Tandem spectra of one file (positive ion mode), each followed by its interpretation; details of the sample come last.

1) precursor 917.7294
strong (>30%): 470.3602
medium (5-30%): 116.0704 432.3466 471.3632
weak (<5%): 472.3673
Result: Likely formula C28H49NO3 ([2M+Na]+, ion C56H98N2NaO6+). Class: Carboxylic acids and derivatives. Another ion of the same compound would help confirm this. RT = 552 s.
Assigned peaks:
  116.0704 C5H10NO2+
  470.3602 C28H49NNaO3+

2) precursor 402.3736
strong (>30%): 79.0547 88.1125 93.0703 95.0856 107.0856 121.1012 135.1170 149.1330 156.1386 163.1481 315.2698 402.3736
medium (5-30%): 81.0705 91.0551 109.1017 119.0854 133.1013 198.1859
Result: Tentatively the lipid FA 22:4 amide of isoamylamine (C27H47NO, [M+H]+). RT = 525 s.
Assigned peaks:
  79.0547 C6H7+
  81.0705 C6H9+
  88.1125 C5H14N+
  91.0551 C7H7+
  93.0703 C7H9+
  95.0856 C7H11+
  107.0856 C8H11+
  109.1017 C8H13+
  119.0854 C9H11+
  121.1012 C9H13+
  133.1013 C10H13+
  135.1170 C10H15+
  149.1330 C11H17+
  156.1386 C9H18NO+
  163.1481 C12H19+
  198.1859 C12H24NO+
  315.2698 C22H35O+
  402.3736 C27H48NO+ precursor

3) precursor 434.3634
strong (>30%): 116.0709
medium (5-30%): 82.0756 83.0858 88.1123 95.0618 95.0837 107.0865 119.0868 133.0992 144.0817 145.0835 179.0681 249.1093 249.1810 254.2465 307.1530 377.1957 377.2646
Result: Likely formula C27H47NO3 ([M+H]+, ion C27H48NO3+). RT = 563 s.
Assigned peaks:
  83.0858 C6H11+
  88.1123 C5H14N+
  107.0865 C8H11+
  116.0709 C5H10NO2+

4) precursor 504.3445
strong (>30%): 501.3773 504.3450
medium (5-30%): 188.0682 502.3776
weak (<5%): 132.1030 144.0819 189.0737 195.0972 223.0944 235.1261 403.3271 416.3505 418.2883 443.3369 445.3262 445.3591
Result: Small ions: 132.1030 C6H14NO2+. RT = 550 s

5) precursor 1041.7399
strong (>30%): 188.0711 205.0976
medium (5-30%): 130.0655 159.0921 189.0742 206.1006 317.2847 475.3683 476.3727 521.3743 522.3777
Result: Likely formula C33H48N2O3 ([2M+H]+, ion C66H97N4O6+). Class: Carboxylic acids and derivatives. Another ion of the same compound would help confirm this. RT = 538 s.
Assigned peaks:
  130.0655 C9H8N+
  159.0921 C10H11N2+
  188.0711 C11H10NO2+
  205.0976 C11H13N2O2+
  317.2847 C22H37O+
  475.3683 C32H47N2O+

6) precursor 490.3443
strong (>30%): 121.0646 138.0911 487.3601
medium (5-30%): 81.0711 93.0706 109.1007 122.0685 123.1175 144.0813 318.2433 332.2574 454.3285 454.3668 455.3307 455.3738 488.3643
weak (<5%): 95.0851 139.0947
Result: Mass differences fit HCl to 454.3668. Small ions: 123.1175 C9H15+, 109.1007 C8H13+, 93.0706 C7H9+. RT = 553 s

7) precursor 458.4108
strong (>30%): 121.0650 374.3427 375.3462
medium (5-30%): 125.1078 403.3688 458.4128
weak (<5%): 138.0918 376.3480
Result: Likely formula C29H51N3O ([M+H]+, ion C29H52N3O+). RT = 562 s.
Assigned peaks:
  121.0650 C8H9O+
  125.1078 C7H13N2+
  138.0918 C8H12NO+
  374.3427 C25H44NO+
  403.3688 C26H47N2O+
  458.4128 C29H52N3O+ precursor

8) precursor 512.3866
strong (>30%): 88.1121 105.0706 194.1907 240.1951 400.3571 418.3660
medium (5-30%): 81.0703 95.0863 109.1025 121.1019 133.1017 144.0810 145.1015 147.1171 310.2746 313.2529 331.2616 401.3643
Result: Small ions: 147.1171 C11H15+, 145.1015 C11H13+, 133.1017 C10H13+, 121.1019 C9H13+, 105.0706 C8H9+, 95.0863 C7H11+, 88.1121 C5H14N+, 81.0703 C6H9+. RT = 582 s

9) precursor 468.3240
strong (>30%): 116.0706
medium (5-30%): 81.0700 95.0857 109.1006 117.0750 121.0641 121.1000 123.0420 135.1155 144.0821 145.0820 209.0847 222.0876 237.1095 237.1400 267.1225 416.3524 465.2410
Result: Small ions: 116.0706 C5H10NO2+, 109.1006 C8H13+, 95.0857 C7H11+, 81.0700 C6H9+. RT = 545 s

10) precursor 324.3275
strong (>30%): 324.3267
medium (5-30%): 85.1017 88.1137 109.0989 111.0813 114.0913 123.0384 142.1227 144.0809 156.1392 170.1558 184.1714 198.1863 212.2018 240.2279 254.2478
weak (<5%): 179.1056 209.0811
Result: Ion formula C21H42NO+; adduct and structure open. RT = 548 s

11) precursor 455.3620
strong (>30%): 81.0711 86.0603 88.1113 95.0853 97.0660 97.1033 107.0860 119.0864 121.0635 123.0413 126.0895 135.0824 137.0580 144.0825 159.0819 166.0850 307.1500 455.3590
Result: Tentative composition C27H48N2NaO2+. Another ion of the same compound would help confirm this. RT = 521 s.
Assigned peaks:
  86.0603 C4H8NO+
  88.1113 C5H14N+
  95.0853 C7H11+
  107.0860 C8H11+
  119.0864 C9H11+
  121.0635 C6H10NaO+
  123.0413 C5H8NaO2+
  126.0895 C5H13NNaO+
  137.0580 C6H10NaO2+
  166.0850 C7H13NNaO2+
  455.3590 C27H48N2NaO2+ precursor

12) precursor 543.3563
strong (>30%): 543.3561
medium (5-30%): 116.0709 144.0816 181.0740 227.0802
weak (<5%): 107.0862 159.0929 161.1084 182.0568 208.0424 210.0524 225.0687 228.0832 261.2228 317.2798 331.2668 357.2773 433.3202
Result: Likely formula C33H48N2O3 ([M+Na]+, ion C33H48N2NaO3+). Class: Carboxylic acids and derivatives. Another ion of the same compound would help confirm this. RT = 537 s.
Assigned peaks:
  107.0862 C8H11+
  116.0709 C5H10NO2+
  159.0929 C10H11N2+
  161.1084 C10H13N2+
  181.0740 C10H10N2Na+
  210.0524 C11H9NNaO2+
  227.0802 C11H12N2NaO2+
  261.2228 C18H29O+
  317.2798 C17H37N2O3+
  357.2773 C22H38NaO2+
  543.3561 C33H48N2NaO3+ precursor

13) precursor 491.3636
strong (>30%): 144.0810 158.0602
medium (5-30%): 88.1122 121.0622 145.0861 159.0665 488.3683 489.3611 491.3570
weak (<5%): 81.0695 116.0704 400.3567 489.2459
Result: Tentative composition C32H47N2O2+. RT = 529 s.
Assigned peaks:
  81.0695 C6H9+
  88.1122 C5H14N+
  116.0704 C5H10NO2+
  158.0602 C10H8NO+

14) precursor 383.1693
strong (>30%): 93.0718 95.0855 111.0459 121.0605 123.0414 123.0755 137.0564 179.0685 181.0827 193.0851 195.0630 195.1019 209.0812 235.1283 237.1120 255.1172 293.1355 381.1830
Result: Mass differences fit C6H10O4 to 237.1120. Small ions: 95.0855 C7H11+. RT = 554 s

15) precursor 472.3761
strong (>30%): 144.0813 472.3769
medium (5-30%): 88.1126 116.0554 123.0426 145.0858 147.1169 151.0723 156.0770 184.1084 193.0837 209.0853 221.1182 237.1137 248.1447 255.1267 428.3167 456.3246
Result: Small ions: 156.0770 C6H10N3O2+, 147.1169 C11H15+, 88.1126 C5H14N+. RT = 534 s

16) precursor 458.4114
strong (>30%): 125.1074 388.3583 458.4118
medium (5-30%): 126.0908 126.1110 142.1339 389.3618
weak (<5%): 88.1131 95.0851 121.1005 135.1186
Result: Likely formula C29H51N3O ([M+H]+, ion C29H52N3O+). RT = 537 s.
Assigned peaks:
  88.1131 C5H14N+
  95.0851 C7H11+
  121.1005 C9H13+
  125.1074 C7H13N2+
  126.0908 C7H12NO+
  142.1339 C7H16N3+
  388.3583 C26H46NO+
  458.4118 C29H52N3O+ precursor

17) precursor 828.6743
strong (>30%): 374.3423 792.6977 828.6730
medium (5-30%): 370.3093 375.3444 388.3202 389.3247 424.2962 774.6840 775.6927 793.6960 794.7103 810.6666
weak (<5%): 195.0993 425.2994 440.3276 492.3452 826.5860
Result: Mass differences fit H2O to 810.6666, HCl to 792.6977. RT = 547 s

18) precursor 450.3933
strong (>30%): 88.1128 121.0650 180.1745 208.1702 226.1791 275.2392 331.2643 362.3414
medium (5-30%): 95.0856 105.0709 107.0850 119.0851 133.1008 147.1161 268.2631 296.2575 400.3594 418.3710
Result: Small ions: 133.1008 C10H13+, 119.0851 C9H11+, 107.0850 C8H11+, 105.0709 C8H9+, 95.0856 C7H11+, 88.1128 C5H14N+. RT = 532 s

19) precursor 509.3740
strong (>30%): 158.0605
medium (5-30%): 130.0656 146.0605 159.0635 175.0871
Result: Tentative composition C32H49N2O3+. RT = 522 s.
Assigned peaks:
  130.0656 C9H8N+
  146.0605 C9H8NO+
  158.0605 C10H8NO+
  175.0871 C10H11N2O+

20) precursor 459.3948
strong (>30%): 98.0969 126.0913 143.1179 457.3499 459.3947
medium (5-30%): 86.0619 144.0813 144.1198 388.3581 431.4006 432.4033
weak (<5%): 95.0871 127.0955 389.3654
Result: Mass differences fit CO to 431.4006. Small ions: 98.0969 C6H12N+. RT = 522 s

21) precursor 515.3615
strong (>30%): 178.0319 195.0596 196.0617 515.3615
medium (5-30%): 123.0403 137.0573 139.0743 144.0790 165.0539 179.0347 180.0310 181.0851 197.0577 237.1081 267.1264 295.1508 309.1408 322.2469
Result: Ion formula C32H48N2NaO2+; adduct and structure open. Another ion of the same compound would help confirm this. RT = 547 s

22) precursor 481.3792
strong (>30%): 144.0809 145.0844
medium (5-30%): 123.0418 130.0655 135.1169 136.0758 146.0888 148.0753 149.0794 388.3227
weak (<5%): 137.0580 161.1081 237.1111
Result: Small ions: 135.1169 C10H15+, 130.0655 C9H8N+. RT = 564 s

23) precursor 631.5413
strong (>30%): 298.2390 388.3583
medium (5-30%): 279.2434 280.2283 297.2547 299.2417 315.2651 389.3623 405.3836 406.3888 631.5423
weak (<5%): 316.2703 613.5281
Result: Ranked ion formulas (unconfirmed): C39H71N2O4+ (score 0.81, explains 81%). If right, neutral C39H70N2O4, [M+H]+. If C39H71N2O4+: peaks explained: 613.5281 C39H69N2O3+, 405.3836 C26H49N2O+, 388.3583 C26H46NO+, 315.2651 C17H35N2O3+, 298.2390 C17H32NO3+, 297.2547 C17H33N2O2+, 280.2283 C17H30NO2+, 279.2434 C17H31N2O+. RT = 563 s

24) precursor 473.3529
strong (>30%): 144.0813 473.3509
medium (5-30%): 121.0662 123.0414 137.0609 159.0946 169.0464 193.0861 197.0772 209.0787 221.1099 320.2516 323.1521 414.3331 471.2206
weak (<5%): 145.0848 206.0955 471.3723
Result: Likely formula C32H44N2O ([M+H]+, ion C32H45N2O+). RT = 536 s

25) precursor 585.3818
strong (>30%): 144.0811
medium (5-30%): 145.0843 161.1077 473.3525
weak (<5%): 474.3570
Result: Small ions: 161.1077 C10H13N2+. RT = 561 s

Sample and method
Acquired on: maXis
Method: LC-MS/MS positive mode, maXis Q-ToF
Run type: standard
Material: synthetic N-acyl amide mixture from C22:3 fatty acid
Project: Synthetic mixtures of acyl amides
Keywords: acyl amides, lipid
